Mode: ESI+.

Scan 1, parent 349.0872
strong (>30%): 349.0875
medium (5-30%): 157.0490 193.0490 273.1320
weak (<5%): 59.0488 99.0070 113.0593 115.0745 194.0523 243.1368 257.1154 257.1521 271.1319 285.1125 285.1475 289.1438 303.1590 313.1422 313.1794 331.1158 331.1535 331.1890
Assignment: Composition C15H18NaO8+; not identified further. This ion alone may not settle the call. Observed at 8.8 min.

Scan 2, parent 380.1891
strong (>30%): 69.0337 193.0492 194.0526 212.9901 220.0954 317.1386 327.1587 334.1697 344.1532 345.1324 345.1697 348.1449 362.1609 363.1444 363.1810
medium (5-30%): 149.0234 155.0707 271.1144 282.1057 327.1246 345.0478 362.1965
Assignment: Composition C16H30NO9+; not identified further. This ion alone may not settle the call. Observed at 8.8 min.

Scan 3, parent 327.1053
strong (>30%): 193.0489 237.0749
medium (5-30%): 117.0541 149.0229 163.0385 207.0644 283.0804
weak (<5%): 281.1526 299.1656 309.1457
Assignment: Ion C15H19O8+, likely [M+H]+ of C15H18O8; structure open. Likely class: Benzene and substituted derivatives. Estimated probability 0.87. Observed at 8.9 min.
Peaks:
  283.0804 C13H15O7+ (C2H4O lost)
  237.0749 C12H13O5+ (C3H6O3 lost)
  207.0644 C11H11O4+
  193.0489 C10H9O4+
  163.0385 C9H7O3+
  149.0229 C8H5O3+
  117.0541 C5H9O3+

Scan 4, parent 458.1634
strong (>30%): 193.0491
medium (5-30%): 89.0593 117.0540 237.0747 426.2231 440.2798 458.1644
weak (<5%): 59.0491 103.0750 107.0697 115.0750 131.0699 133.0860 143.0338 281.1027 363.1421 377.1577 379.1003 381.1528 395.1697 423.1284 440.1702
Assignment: Ion C20H28NO11+, likely [M+NH4]+ of C20H24O11; structure open. Estimated probability 0.85. Observed at 8.9 min.
Peaks:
  458.1644 C20H28NO11+ precursor
  237.0747 C12H13O5+
  193.0491 C10H9O4+
  143.0338 C6H7O4+
  131.0699 C6H11O3+
  117.0540 C5H9O3+
  103.0750 C5H11O2+
  89.0593 C4H9O2+

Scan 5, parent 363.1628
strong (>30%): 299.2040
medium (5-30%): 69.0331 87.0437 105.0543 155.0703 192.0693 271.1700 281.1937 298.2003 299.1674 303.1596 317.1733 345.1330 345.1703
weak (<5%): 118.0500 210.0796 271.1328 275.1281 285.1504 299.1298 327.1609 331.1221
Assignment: Composition C16H27O9+; not identified further. This ion alone may not settle the call. Some main peaks are unassigned, so the spectrum may be mixed. Observed at 8.9 min.

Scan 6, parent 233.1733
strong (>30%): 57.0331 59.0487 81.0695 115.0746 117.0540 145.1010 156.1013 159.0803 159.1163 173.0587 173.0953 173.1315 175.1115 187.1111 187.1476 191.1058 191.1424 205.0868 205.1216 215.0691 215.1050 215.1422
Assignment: Ion C12H25O4+, likely [M+H]+ of C12H24O4; structure open. Observed at 8.9 min.

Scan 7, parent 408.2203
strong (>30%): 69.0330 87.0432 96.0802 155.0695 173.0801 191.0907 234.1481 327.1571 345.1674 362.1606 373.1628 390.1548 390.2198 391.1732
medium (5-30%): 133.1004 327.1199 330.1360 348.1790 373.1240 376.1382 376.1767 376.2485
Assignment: Fragments with one fitting formula: 155.0695 C8H11O3+, 133.1004 C10H13+, 96.0802 C6H10N+, 87.0432 C4H7O2+, 69.0330 C4H5O+. No confident formula. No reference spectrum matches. Observed at 9.0 min.

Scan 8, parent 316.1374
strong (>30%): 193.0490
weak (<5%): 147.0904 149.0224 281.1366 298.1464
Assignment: Composition C14H22NO7+; not identified further. A better scan would help confirm this. Some main peaks are unassigned, so the spectrum may be mixed. Observed at 9.0 min.

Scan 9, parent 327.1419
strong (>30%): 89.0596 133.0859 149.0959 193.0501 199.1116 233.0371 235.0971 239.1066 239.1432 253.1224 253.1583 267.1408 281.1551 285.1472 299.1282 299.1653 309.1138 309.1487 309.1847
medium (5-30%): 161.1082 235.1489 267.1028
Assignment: Composition C16H23O7+; not identified further. A better scan would help confirm this. Observed at 9.1 min.

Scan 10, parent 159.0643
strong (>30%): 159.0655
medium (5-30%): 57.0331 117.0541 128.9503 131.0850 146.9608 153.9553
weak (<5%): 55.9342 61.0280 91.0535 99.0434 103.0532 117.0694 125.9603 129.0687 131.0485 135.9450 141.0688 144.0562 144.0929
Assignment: Ion C7H11O4+, likely [M+H]+ of C7H10O4; structure open. Observed at 9.2 min.

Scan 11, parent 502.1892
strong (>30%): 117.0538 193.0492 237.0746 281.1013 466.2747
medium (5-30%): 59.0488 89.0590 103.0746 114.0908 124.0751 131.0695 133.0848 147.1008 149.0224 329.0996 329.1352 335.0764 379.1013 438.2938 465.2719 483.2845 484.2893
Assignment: Ion C22H32NO12+, likely [M+NH4]+ of C22H28O12; structure open. Estimated probability 0.84. Observed at 9.2 min.
Peaks:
  281.1013 C14H17O6+
  237.0746 C12H13O5+
  193.0492 C10H9O4+
  149.0224 C8H5O3+
  147.1008 C7H15O3+
  133.0848 C6H13O3+
  131.0695 C6H11O3+
  117.0538 C5H9O3+
  103.0746 C5H11O2+
  89.0590 C4H9O2+
  59.0488 C3H7O+

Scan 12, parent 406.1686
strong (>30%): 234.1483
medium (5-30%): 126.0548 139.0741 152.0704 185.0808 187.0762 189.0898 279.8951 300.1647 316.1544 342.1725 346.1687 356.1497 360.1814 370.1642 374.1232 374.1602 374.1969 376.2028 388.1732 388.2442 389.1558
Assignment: Tentative composition C17H28NO10+. Observed at 9.2 min.

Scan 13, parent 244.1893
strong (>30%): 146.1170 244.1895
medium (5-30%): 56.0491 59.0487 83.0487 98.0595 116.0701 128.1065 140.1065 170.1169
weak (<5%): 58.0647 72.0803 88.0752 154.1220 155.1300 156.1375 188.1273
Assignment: Tentatively CC(C)(O)CON1C(C)(C)CC(=O)CC1(C)C (C13H25NO3, [M+H]+). Estimated probability 0.63. Observed at 9.3 min.
Peaks:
  244.1895 C13H26NO3+ precursor
  170.1169 C9H16NO2+ (C4H10O lost)
  156.1375 C9H18NO+ (C4H8O2 lost)
  154.1220 C9H16NO+ (C4H10O2 lost)
  146.1170 C7H16NO2+ (C6H10O lost)
  140.1065 C8H14NO+
  128.1065 C7H14NO+
  116.0701 C5H10NO2+
  98.0595 C5H8NO+
  83.0487 C5H7O+
  59.0487 C3H7O+
  56.0491 C3H6N+
Candidates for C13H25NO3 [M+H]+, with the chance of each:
  CC(C)(O)CON1C(C)(C)CC(=O)CC1(C)C (63%)
  CC(C)(O)CON1CCC(=O)C(C)(C)C1(C)C (7%)
  not listed (30%)

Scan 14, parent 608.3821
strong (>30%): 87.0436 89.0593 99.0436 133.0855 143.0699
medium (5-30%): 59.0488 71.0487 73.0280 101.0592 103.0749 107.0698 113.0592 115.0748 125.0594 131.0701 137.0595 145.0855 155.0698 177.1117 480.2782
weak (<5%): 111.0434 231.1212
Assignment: Tentatively HO-PEG13-OH, OCCOCCOCCOCCOCCOCCOCCOCCOCCOCCOCCOCCOCCO or a related isomer (C26H54O14, [M+NH4]+). Estimated probability 0.51. Observed at 9.3 min.
Peaks:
  231.1212 C11H19O5+
  177.1117 C8H17O4+
  155.0698 C8H11O3+
  145.0855 C7H13O3+
  143.0699 C7H11O3+
  137.0595 C8H9O2+
  133.0855 C6H13O3+
  131.0701 C6H11O3+
  125.0594 C7H9O2+
  115.0748 C6H11O2+
  113.0592 C6H9O2+
  111.0434 C6H7O2+
  107.0698 C4H11O3+
  103.0749 C5H11O2+
  101.0592 C5H9O2+
  99.0436 C5H7O2+
  89.0593 C4H9O2+
  87.0436 C4H7O2+
  73.0280 C3H5O2+
  71.0487 C4H7O+
  59.0488 C3H7O+
Candidates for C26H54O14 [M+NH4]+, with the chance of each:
  HO-PEG13-OH, OCCOCCOCCOCCOCCOCCOCCOCCOCCOCCOCCOCCOCCO (17%)
  not listed (83%)

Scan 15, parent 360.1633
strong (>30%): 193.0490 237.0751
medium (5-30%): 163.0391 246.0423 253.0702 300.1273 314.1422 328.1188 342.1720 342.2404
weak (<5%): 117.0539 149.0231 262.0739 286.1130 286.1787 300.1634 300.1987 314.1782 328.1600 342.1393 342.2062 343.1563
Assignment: Ion C16H26NO8+, likely [M+NH4]+ of C16H22O8; structure open. Observed at 9.4 min.

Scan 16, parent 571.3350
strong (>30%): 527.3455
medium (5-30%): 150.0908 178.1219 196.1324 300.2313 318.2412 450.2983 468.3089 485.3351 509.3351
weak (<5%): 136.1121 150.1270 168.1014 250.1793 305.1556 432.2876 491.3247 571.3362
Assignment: Ion C32H47N2O7+, likely [M+H]+ of C32H46N2O7; structure open. A better scan would help confirm this. Estimated probability 0.82. Observed at 9.4 min.
Peaks:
  571.3362 C32H47N2O7+ precursor
  527.3455 C31H47N2O5+ (CO2 lost)
  509.3351 C31H45N2O4+ (CH2O3 lost)
  485.3351 C29H45N2O4+ (C3H2O3 lost)
  468.3089 C29H42NO4+
  450.2983 C29H40NO3+
  318.2412 C20H32NO2+
  300.2313 C20H30NO+
  250.1793 C15H24NO2+
  196.1324 C11H18NO2+
  178.1219 C11H16NO+
  150.0908 C9H12NO+

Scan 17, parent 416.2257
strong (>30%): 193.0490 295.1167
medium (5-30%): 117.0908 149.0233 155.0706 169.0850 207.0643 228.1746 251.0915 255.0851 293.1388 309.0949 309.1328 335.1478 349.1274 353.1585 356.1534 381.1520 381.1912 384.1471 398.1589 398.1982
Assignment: Ion C20H34NO8+, likely [M+NH4]+ of C20H30O8; structure open. Likely class: Benzene and substituted derivatives. Estimated probability 0.80. Observed at 9.5 min.
Peaks:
  353.1585 C18H25O7+ (C2H9NO lost)
  335.1478 C18H23O6+ (C2H11NO2 lost)
  255.0851 C12H15O6+
  228.1746 C16H22N+
  207.0643 C11H11O4+
  193.0490 C10H9O4+
  169.0850 C9H13O3+
  155.0706 C8H11O3+
  149.0233 C8H5O3+
  117.0908 C6H13O2+

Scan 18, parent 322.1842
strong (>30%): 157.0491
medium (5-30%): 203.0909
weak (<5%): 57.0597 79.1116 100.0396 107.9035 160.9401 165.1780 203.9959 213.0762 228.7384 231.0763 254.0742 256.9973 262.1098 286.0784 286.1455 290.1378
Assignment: Ion C14H28NO7+, likely [M+NH4]+ of C14H24O7; structure open. A better scan would help confirm this. Estimated probability 0.89. Observed at 9.6 min.
Peaks:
  203.0909 C9H15O5+
  157.0491 C7H9O4+

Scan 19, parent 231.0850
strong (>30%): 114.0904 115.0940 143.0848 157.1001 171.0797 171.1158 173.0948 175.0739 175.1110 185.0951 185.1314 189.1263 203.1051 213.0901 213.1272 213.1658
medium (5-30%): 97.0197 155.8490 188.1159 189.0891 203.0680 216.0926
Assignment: Fragments with one fitting formula: 143.0848 C11H11+. No confident formula. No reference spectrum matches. Observed at 9.6 min.

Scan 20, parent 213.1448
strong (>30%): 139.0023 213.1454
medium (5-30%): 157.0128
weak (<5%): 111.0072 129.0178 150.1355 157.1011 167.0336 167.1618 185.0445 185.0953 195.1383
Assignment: Tentative composition C10H22NaO3+. This ion alone may not settle the call. Observed at 9.7 min.

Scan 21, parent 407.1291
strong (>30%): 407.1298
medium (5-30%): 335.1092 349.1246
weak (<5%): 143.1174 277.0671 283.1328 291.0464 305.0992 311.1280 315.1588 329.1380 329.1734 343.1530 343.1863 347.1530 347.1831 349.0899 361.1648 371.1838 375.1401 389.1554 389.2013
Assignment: Ion C18H24NaO9+, likely [M+Na]+ of C18H24O9; structure open. Estimated probability 0.74. Observed at 9.7 min.
Peaks:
  407.1298 C18H24NaO9+ precursor
  349.1246 C16H22NaO7+ (C2H2O2 lost)
  335.1092 C15H20NaO7+ (C3H4O2 lost)
  291.0464 C12H12NaO7+

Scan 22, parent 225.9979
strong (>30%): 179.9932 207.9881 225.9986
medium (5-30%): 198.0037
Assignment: [M+H]+ of C9H7NO2S2, probably 2-(1,3-benzothiazol-2-ylsulfanyl)acetic acid, O=C(O)CSc1nc2ccccc2s1. Likely class: Benzothiazoles. Estimated probability 0.79. Observed at 9.8 min.
Peaks:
  225.9986 C9H8NO2S2+ precursor
  207.9881 C9H6NOS2+ (H2O lost)
  198.0037 C8H8NOS2+ (CO lost)
  179.9932 C8H6NS2+ (CH2O2 lost)
Candidates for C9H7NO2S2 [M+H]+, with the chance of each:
  2-(1,3-benzothiazol-2-ylsulfanyl)acetic acid, O=C(O)CSc1nc2ccccc2s1 (79%)
  not listed (21%)

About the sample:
Source given for the study: environmental samples
Mass spectrometer: LTQ Orbitrap Elite
This injection: extract: solid phase extraction, PPL 200 mg; material: bulk seawater dissolved organic matter
Study: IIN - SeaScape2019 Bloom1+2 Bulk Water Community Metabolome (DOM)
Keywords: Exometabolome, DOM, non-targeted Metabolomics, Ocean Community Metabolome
